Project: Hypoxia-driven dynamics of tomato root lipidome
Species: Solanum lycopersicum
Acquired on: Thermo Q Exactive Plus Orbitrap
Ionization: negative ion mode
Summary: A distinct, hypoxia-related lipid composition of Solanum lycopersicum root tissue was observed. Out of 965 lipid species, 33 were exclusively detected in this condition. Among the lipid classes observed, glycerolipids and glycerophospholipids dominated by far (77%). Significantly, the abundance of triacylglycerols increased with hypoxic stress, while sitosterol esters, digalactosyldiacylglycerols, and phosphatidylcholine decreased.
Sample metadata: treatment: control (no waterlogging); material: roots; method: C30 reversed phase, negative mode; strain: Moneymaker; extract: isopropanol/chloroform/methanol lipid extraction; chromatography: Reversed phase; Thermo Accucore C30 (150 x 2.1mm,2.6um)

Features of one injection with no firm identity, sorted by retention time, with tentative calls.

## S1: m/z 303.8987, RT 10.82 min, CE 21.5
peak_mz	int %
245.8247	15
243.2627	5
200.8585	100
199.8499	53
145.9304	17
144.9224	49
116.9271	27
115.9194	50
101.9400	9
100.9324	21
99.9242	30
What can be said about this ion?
Reads as inorganic or metal-containing ion.

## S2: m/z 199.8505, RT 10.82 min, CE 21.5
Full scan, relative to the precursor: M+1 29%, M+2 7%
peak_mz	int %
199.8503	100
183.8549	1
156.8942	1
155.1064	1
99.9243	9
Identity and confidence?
Reads as inorganic or metal-containing ion.

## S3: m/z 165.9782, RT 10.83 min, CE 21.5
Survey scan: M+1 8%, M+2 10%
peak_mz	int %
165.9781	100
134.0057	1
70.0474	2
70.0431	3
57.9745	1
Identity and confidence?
Reads as inorganic or metal-containing ion. A better scan would help confirm this.

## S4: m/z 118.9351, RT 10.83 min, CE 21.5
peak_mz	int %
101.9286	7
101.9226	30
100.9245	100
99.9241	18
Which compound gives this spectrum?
Reads as inorganic or metal-containing ion. A better scan would help confirm this. The spectrum may be mixed.

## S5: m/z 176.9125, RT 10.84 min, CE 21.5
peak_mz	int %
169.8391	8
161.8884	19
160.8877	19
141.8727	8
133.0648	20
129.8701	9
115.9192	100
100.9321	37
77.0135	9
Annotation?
Reads as inorganic or metal-containing ion.

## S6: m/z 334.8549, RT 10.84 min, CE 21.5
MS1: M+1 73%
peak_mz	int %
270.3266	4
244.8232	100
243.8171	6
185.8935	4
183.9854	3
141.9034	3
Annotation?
Reads as inorganic or metal-containing ion.

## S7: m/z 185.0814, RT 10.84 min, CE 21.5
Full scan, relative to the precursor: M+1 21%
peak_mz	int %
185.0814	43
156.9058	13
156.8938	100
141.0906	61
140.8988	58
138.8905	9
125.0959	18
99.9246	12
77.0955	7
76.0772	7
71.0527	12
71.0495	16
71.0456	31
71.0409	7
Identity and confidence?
Mass differences fit CO2 to 141.0906. No confident formula. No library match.

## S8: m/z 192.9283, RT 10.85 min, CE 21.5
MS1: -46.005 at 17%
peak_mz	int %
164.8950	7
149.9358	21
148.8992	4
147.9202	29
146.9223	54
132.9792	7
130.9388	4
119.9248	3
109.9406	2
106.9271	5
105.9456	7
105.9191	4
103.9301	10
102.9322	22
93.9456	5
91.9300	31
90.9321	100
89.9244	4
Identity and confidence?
Reads as inorganic or metal-containing ion.

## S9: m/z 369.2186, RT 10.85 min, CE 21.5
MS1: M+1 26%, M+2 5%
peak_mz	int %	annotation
295.1813	100	C19H23N2O-
233.1656	73	C14H21N2O-
What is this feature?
Tentative composition C22H29N2O3-.

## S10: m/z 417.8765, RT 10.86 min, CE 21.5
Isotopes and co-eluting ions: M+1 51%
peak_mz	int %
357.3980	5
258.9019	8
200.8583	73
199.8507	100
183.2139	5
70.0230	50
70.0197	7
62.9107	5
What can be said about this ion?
Reads as inorganic or metal-containing ion.

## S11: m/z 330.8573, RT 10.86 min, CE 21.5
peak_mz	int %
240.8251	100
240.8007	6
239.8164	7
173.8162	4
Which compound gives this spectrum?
Reads as inorganic or metal-containing ion. A better scan would help confirm this.

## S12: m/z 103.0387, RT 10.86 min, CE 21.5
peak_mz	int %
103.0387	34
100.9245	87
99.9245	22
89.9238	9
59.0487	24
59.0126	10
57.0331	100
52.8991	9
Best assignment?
Mass differences fit CH2O2 to 57.0331. No confident formula. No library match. The spectrum may be mixed.

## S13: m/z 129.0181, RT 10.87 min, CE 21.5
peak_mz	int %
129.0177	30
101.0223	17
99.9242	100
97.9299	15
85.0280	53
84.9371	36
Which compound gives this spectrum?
Reads as inorganic or metal-containing ion. The spectrum may be mixed.

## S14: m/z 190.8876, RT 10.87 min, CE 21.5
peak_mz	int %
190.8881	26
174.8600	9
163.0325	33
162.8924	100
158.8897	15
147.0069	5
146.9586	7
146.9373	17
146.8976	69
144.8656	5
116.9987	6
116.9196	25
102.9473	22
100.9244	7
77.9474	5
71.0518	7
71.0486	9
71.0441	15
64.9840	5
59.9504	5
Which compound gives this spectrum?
Reads as inorganic or metal-containing ion. The spectrum may be mixed.

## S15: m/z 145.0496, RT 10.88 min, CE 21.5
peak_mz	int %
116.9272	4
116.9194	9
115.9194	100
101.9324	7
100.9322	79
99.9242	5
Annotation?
Reads as inorganic or metal-containing ion. The spectrum may be mixed.

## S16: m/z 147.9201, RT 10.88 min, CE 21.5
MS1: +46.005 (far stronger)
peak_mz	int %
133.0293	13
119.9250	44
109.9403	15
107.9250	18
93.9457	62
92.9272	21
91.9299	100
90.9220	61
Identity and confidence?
Reads as inorganic or metal-containing ion.

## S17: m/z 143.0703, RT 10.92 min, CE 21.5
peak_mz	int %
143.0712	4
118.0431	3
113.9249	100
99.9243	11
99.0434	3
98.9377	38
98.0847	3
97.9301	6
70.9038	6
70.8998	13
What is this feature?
Reads as inorganic or metal-containing ion. The spectrum may be mixed.

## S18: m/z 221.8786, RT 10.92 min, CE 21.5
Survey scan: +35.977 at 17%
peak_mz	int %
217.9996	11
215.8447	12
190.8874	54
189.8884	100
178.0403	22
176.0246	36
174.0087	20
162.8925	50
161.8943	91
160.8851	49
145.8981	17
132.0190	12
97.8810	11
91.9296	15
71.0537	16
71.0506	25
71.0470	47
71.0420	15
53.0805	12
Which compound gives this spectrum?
Reads as inorganic or metal-containing ion.

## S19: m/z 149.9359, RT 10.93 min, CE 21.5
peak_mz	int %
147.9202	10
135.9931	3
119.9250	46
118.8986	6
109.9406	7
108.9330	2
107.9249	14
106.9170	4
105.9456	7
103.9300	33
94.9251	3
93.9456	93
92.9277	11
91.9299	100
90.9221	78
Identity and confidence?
Reads as inorganic or metal-containing ion.

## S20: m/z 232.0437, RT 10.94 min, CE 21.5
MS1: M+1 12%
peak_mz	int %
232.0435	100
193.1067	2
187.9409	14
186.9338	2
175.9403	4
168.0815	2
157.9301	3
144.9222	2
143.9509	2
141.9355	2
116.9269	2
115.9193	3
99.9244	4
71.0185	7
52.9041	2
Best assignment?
Reads as inorganic or metal-containing ion.

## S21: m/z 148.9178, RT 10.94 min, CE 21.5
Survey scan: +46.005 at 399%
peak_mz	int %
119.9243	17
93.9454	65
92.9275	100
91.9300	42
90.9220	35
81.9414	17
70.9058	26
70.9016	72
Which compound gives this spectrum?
Reads as inorganic or metal-containing ion.

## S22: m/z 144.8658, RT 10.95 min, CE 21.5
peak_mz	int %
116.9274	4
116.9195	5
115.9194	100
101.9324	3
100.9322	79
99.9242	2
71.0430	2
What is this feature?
Reads as inorganic or metal-containing ion. The spectrum may be mixed.
